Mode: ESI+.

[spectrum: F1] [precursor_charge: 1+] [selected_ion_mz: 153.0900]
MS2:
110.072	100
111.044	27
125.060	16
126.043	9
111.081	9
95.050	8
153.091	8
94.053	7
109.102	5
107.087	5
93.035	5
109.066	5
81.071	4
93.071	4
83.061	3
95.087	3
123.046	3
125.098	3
Likely formula C9H12O2 ([M+H]+, ion C9H13O2+). It comes off at 0.5 min.

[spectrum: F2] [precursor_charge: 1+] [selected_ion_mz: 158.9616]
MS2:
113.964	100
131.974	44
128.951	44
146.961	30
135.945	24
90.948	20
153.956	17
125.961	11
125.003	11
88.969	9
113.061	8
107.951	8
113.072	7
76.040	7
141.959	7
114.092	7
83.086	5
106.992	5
Reads as inorganic or metal-containing ion. It comes off at 0.6 min.

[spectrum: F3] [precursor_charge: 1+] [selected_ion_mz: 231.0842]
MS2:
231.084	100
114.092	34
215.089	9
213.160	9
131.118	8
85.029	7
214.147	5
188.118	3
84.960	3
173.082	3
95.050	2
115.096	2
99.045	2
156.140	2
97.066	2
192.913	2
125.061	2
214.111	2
Tentative composition C8H16NaO6+. This scan alone may not settle the call. It comes off at 0.6 min.

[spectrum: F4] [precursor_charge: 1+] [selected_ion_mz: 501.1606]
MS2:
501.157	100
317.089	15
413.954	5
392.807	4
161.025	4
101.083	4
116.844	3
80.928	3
Tentative composition C20H30NaO13+. This scan alone may not settle the call. It comes off at 0.6 min.

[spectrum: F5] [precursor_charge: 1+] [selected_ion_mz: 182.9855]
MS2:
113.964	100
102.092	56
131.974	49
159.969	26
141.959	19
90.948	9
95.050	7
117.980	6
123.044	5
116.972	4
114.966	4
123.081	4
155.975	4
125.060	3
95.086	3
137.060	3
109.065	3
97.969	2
Reads as iron adduct ion (FeC5H7N2O2+). It comes off at 0.5 min.

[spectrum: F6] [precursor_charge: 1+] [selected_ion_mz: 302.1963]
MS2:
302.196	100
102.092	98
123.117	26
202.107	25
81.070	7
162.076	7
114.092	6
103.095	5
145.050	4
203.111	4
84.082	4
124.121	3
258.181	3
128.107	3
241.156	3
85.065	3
[M+H]+ of C15H27NO5; a weak lead is CC1(C)CC(OC(=O)CCC(=O)O)CC(C)(C)N1CCO or something close to it. It comes off at 0.6 min.
Candidates for C15H27NO5 [M+H]+, with the chance of each: CC1(C)CC(O)CC(C)(C)N1CCOC(=O)CCC(=O)O (30%); CC1(C)CC(OC(=O)CCC(=O)O)CC(C)(C)N1CCO (30%); something else (40%)
Fragment ions: 81.070 C6H9+; 102.092 C5H12NO+; 114.092 C6H12NO+ loss of C9H16O4; 123.117 C9H15+ loss of C6H13NO5; 145.050 C6H9O4+ loss of C9H19NO; 162.076 C6H12NO4+ loss of C9H16O; 202.107 C9H16NO4+ loss of C6H12O; 302.196 precursor

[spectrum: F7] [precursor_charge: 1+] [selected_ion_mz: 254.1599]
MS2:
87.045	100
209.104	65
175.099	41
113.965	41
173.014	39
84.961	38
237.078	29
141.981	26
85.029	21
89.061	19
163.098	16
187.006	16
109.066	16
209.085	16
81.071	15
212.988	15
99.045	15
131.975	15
Tentative composition C10H24NO6+. Some main peaks are unassigned, so the spectrum may be mixed. It comes off at 0.6 min.

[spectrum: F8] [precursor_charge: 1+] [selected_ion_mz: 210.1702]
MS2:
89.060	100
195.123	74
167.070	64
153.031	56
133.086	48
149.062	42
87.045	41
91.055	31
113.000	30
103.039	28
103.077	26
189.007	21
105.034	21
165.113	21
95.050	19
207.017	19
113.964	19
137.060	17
Losses from the precursor: C2H7N to 165.113. It comes off at 0.6 min.

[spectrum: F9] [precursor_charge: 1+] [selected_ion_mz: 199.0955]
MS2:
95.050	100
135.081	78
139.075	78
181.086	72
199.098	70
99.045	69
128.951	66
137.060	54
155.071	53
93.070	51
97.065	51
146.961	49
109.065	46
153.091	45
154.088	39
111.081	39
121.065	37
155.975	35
Likely formula C10H14O4 ([M+H]+, ion C10H15O4+). It comes off at 0.6 min.
Fragment ions: 93.070 C7H9+ loss of C3H6O4; 95.050 C6H7O+ loss of C4H8O3; 97.065 C6H9O+ loss of C4H6O3; 99.045 C5H7O2+ loss of C5H8O2; 109.065 C7H9O+ loss of C3H6O3; 111.081 C7H11O+ loss of C3H4O3; 121.065 C8H9O+ loss of C2H6O3; 135.081 C9H11O+ loss of CH2O2 + H2O; 137.060 C8H9O2+ loss of C2H6O2; 139.075 C8H11O2+ loss of C2H4O2; 153.091 C9H13O2+ loss of CH2O2; 155.071 C8H11O3+ loss of C2H4O; 181.086 C10H13O3+ loss of H2O; 199.098 precursor

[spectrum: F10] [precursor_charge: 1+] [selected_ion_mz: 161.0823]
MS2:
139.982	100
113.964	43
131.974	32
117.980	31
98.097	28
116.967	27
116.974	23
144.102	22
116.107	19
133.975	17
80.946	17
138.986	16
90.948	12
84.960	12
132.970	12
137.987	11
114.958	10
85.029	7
Reads as inorganic or metal-containing ion. This scan alone may not settle the call. It comes off at 0.5 min.

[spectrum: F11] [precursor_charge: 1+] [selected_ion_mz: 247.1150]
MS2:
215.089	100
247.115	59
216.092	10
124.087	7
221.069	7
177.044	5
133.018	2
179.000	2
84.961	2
Losses from the precursor: CH4O to 215.089. Fragments with one fitting formula: 124.087 C6H10N3+. It comes off at 0.6 min.

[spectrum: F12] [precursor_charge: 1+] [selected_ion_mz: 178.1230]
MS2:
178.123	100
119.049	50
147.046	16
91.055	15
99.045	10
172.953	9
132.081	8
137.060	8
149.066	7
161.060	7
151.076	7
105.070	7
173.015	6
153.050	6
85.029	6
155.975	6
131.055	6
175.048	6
Likely formula C11H15NO ([M+H]+, ion C11H16NO+). It comes off at 0.5 min.

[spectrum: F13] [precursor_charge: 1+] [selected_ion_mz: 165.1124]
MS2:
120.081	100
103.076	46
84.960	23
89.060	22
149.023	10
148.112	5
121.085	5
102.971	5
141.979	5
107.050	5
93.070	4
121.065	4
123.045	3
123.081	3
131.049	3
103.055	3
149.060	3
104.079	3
Fragments with one fitting formula: 120.081 C8H10N+, 103.076 C5H11O2+, 89.060 C4H9O2+. Possible markers: 120.081 (phenylalanine immonium), 89.060 (polyethylene glycol unit). It comes off at 0.7 min.

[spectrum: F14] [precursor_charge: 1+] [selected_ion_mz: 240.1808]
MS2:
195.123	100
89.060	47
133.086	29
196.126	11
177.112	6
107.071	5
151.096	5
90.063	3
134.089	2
[M+NH4]+ of C10H22O5, probably 3,6,9,12-Tetraoxatetradecan-1-ol, CCOCCOCCOCCOCCO. Class: Organooxygen compounds. It comes off at 0.6 min.
Candidates for C10H22O5 [M+NH4]+, with the chance of each: 3,6,9,12-Tetraoxatetradecan-1-ol, CCOCCOCCOCCOCCO (73%); something else (27%)
Fragment ions: 89.060 C4H9O2+ loss of C6H17NO3; 107.071 C4H11O3+ loss of C6H15NO2; 151.096 C6H15O4+ loss of C4H11NO; 177.112 C8H17O4+ loss of C2H9NO; 195.123 C8H19O5+ loss of C2H7N

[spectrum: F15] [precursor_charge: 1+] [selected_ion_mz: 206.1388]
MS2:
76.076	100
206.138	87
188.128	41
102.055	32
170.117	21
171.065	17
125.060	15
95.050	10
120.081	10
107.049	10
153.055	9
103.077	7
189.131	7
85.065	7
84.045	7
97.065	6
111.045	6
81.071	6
[M+H]+ of C9H19NO4, probably Dexpanthenol, CC(C)(CO)C(O)C(=O)NCCCO. It comes off at 0.6 min.
Candidates for C9H19NO4 [M+H]+, with the chance of each: Dexpanthenol, CC(C)(CO)C(O)C(=O)NCCCO (79%); something else (21%)
Fragment ions: 76.076 C3H10NO+ loss of C6H10O3; 84.045 C4H6NO+ loss of C5H14O3; 85.065 C5H9O+ loss of C4H11NO3; 95.050 C6H7O+ loss of C3H13NO3; 97.065 C6H9O+ loss of C3H11NO3; 102.055 C4H8NO2+ loss of C5H12O2; 107.049 C7H7O+ loss of C2H13NO3; 120.081 C8H10N+ loss of CH10O4; 125.060 C7H9O2+ loss of C2H11NO2; 170.117 C9H16NO2+ loss of 2 H2O; 188.128 C9H18NO3+ loss of H2O; 206.138 precursor

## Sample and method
Source given for the study: environmental samples
Acquired on: Q Exactive
Study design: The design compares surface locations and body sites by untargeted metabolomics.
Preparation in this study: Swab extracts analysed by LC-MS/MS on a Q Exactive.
Area: Driver
Material: car surface swab
Dataset: MS Human habitat Group 3
Keywords: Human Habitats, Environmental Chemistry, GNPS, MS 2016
